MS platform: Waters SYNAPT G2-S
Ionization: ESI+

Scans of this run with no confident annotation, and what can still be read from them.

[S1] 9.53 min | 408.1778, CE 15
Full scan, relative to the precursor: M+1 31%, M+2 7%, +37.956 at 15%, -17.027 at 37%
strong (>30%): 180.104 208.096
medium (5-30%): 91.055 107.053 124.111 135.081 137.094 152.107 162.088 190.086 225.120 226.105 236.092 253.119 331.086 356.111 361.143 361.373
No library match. Formula candidates: C16H30N3O7S+ (87% of fragment height).

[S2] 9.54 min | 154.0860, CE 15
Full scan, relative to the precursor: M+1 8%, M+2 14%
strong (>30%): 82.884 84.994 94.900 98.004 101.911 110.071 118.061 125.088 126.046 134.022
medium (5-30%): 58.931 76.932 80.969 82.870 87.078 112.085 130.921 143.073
Tentative composition C8H12NO2+. A better scan would help confirm this. Some main peaks are unassigned, so the spectrum may be mixed.

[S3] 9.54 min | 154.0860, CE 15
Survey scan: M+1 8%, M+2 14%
strong (>30%): 83.086 [C6H11+] 109.075 110.071 113.108 114.004
Tentative composition C8H12NO2+.

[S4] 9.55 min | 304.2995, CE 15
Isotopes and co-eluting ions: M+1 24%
strong (>30%): 212.237 [C14H30N+] 304.299 [C21H38N+ (precursor)]
medium (5-30%): 91.054 [C7H7+] 96.045 213.239
weak (<5%): 81.070 [C6H9+] 83.084 85.953 92.058 123.044 135.093 156.081 188.113 226.926 262.051 264.894 286.108 295.681
Composition C21H38N+; not identified further. Class: Benzene and substituted derivatives. A better scan would help confirm this.

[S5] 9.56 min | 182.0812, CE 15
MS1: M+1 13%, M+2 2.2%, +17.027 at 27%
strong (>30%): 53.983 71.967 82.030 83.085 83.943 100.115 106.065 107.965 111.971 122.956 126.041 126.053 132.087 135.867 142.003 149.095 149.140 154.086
Tentative composition C9H12NO3+. A better scan would help confirm this. Some main peaks are unassigned, so the spectrum may be mixed.

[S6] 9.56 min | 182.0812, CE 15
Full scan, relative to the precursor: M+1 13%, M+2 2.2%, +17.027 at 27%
strong (>30%): 106.065 [C7H8N+] 150.031 154.084 [C8H12NO2+]
medium (5-30%): 83.087 92.051 105.069 [C8H9+] 141.103 154.065
Tentative composition C9H12NO3+.

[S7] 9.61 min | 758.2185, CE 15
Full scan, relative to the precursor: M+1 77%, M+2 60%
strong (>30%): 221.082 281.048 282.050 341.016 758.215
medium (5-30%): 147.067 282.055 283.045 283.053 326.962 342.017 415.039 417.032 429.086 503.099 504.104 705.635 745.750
Likely siloxane background ion.

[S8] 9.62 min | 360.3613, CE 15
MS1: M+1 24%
strong (>30%): 268.298 [C18H38N+] 360.361 [C25H46N+ (precursor)]
medium (5-30%): 91.054 [C7H7+] 269.304
weak (<5%): 93.068 178.087 180.098 181.082 185.135 187.796 194.120 220.052 224.106 269.820 278.981 329.117 345.346 357.401
[M]+ of C25H46N; a weak lead is Cetalkonium, CCCCCCCCCCCCCCCC[N+](C)(C)Cc1ccccc1 or something close to it. Class: Benzene and substituted derivatives.
Ranked candidates for C25H46N [M]+: 62% Cetalkonium, CCCCCCCCCCCCCCCC[N+](C)(C)Cc1ccccc1; 3% benzyl-decyl-heptyl-methylazanium, CCCCCCCCCC[N+](C)(CCCCCCC)Cc1ccccc1; 35% none of these

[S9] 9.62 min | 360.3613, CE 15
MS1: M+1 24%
strong (>30%): 268.299 [C18H38N+] 360.363 [C25H46N+ (precursor)]
medium (5-30%): 91.054 [C7H7+]
weak (<5%): 92.061 97.101 [C7H13+] 117.070 [C9H9+] 133.063 135.079 136.075 150.091 166.086 177.091 178.088 240.120 269.115 269.298 270.309 344.912
[M]+ of C25H46N; a weak lead is Cetalkonium, CCCCCCCCCCCCCCCC[N+](C)(C)Cc1ccccc1 or something close to it. Class: Benzene and substituted derivatives. A better scan would help confirm this.
Ranked candidates for C25H46N [M]+: 58% Cetalkonium, CCCCCCCCCCCCCCCC[N+](C)(C)Cc1ccccc1; 3% benzyl-decyl-heptyl-methylazanium, CCCCCCCCCC[N+](C)(CCCCCCC)Cc1ccccc1; 39% none of these

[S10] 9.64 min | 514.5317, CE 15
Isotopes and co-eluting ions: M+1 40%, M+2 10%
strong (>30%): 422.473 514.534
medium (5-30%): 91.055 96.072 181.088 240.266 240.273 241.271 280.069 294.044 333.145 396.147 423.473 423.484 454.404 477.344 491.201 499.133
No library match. Formula candidates: C36H68N+ (28% of fragment height).

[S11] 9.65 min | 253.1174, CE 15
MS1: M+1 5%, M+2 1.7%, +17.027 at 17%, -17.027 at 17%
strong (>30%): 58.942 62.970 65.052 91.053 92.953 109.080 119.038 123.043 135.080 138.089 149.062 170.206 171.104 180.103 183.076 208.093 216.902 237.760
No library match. Formula: undetermined.

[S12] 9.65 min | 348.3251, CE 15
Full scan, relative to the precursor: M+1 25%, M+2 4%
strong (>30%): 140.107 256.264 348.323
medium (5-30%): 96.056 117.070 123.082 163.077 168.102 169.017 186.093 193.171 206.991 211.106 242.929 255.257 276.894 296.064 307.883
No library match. Formula candidates: C23H42NO+ (35% of fragment height).

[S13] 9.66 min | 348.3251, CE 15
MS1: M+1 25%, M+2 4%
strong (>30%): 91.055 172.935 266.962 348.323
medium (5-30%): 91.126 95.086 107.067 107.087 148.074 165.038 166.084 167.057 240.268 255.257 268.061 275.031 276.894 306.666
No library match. Formula: undetermined. Low-mass fragments fit 107.087 C8H11+, 95.086 C7H11+.

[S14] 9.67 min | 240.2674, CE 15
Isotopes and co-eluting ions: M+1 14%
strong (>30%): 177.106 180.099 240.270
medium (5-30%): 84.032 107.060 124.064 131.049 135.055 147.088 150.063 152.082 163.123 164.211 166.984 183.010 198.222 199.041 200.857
Composition C16H34N+; not identified further. Possibly formed in the source. Some main peaks are unassigned, so the spectrum may be mixed.

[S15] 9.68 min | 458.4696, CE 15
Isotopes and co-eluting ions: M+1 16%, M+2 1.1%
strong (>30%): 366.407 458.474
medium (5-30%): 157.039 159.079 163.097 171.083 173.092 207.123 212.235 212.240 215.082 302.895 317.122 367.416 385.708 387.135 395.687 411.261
Tentative composition C32H60N+.

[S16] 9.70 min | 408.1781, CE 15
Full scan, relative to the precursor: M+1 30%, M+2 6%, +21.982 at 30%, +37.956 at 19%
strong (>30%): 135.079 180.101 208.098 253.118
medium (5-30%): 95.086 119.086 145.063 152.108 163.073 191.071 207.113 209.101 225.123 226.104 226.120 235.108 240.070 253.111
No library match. Formula candidates: C17H31NO8P+ (100% of fragment height). Low-mass fragments fit 152.108 C9H14NO+, 95.086 C7H11+.

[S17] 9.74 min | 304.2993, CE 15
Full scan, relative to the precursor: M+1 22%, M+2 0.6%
strong (>30%): 91.055 [C7H7+] 212.236 [C14H30N+] 304.299 [C21H38N+ (precursor)]
medium (5-30%): 213.238
weak (<5%): 58.026 92.858 95.063 124.094 133.076 213.245 219.116 219.163 222.961 259.185 269.964 287.133 291.136 292.862
[M]+ of C21H38N; a weak lead is Benzododecinium, CCCCCCCCCCCC[N+](C)(C)Cc1ccccc1 or something close to it. Class: Benzene and substituted derivatives.
Ranked candidates: 62% Benzododecinium, CCCCCCCCCCCC[N+](C)(C)Cc1ccccc1 as [M]+; 3% N-benzyltetradecan-1-amine, CCCCCCCCCCCCCCNCc1ccccc1 as [M+H]+; 35% none of these

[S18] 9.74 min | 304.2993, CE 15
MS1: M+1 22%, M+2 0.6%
strong (>30%): 91.054 [C7H7+] 212.237 [C14H30N+] 304.299 [C21H38N+ (precursor)]
medium (5-30%): 92.058 213.236 213.241
weak (<5%): 93.070 [C7H9+] 100.892 105.070 [C8H9+] 108.010 145.064 151.117 178.120 179.140 180.046 238.158 264.260 286.005
[M]+ of C21H38N; a weak lead is Benzododecinium, CCCCCCCCCCCC[N+](C)(C)Cc1ccccc1 or something close to it. A better scan would help confirm this.
Ranked candidates: 58% Benzododecinium, CCCCCCCCCCCC[N+](C)(C)Cc1ccccc1 as [M]+; 3% N-benzyltetradecan-1-amine, CCCCCCCCCCCCCCNCc1ccccc1 as [M+H]+; 39% none of these

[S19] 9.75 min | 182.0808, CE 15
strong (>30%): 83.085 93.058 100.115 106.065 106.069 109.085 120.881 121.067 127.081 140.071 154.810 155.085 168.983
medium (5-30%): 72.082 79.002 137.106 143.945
Tentative composition C9H12NO3+. Some main peaks are unassigned, so the spectrum may be mixed. The spectrum may be mixed.

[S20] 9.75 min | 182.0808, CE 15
strong (>30%): 81.071 [C6H9+] 83.085 [C6H11+] 111.080 [C7H11O+] 119.050 [C8H7O+] 154.087 [C8H12NO2+]
medium (5-30%): 93.057 97.082 137.107 154.081 165.099
Tentative composition C9H12NO3+. The spectrum may be mixed.
Ranked candidates for C9H11NO3 [M+H]+: 10% 5-cyclohex-3-en-1-yl-1,3-oxazolidine-2,4-dione, O=C1NC(=O)C(C2CC=CCC2)O1; 4% 5-(2-bicyclo[3.1.0]hexanyl)-1,3-oxazolidine-2,4-dione, O=C1NC(=O)C(C2CCC3CC32)O1; 4% 2-azaspiro[4.5]decane-1,3,8-trione, O=C1CCC2(CC1)CC(=O)NC2=O; 82% none of these

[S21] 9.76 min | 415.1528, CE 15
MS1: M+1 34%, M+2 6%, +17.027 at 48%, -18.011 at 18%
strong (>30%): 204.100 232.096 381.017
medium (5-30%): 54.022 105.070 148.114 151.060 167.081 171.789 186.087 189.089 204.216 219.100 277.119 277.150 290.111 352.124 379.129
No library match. Formula: undetermined. Losses from the precursor: 2 H2O to 379.129.

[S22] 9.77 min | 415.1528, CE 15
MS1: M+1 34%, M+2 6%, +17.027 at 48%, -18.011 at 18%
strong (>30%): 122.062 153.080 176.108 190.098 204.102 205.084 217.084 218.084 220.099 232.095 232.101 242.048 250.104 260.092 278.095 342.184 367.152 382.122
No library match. Formula: undetermined.

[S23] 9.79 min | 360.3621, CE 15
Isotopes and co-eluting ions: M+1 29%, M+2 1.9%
strong (>30%): 268.299 [C18H38N+] 360.362 [C25H46N+ (precursor)]
medium (5-30%): 91.054 [C7H7+] 269.304
weak (<5%): 92.058 96.081 [C6H10N+] 107.088 137.115 148.037 150.091 181.085 256.124 258.077 269.296 296.185 316.190 343.076 345.078
[M]+ of C25H46N; a weak lead is Cetalkonium, CCCCCCCCCCCCCCCC[N+](C)(C)Cc1ccccc1 or something close to it. Class: Benzene and substituted derivatives.
Ranked candidates: 62% Cetalkonium, CCCCCCCCCCCCCCCC[N+](C)(C)Cc1ccccc1 as [M]+; 3% N-benzyloctadecan-1-amine, CCCCCCCCCCCCCCCCCCNCc1ccccc1 as [M+H]+; 35% none of these

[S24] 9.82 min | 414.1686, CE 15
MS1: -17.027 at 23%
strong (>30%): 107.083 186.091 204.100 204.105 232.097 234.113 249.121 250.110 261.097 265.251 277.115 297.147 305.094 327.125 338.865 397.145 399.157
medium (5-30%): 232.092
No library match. Formula candidates: C18H28N3O6S+ (90% of fragment height).

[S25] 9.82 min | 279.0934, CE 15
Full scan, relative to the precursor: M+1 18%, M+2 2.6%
strong (>30%): 201.045 [C12H10OP+] 279.092 [C18H16OP+ (precursor)]
medium (5-30%): 83.049 91.055 109.014 124.922 133.063 145.052 146.063 159.050 170.025 171.038 182.931 194.213 207.098 220.045 251.116 261.112
[M+H]+ of C18H15OP; best candidate, uncertain: Triphenylphosphine oxide, O=P(c1ccccc1)(c1ccccc1)c1ccccc1. Class: Benzene and substituted derivatives.
Ranked candidates for C18H15OP [M+H]+: 62% Triphenylphosphine oxide, O=P(c1ccccc1)(c1ccccc1)c1ccccc1; 38% none of these
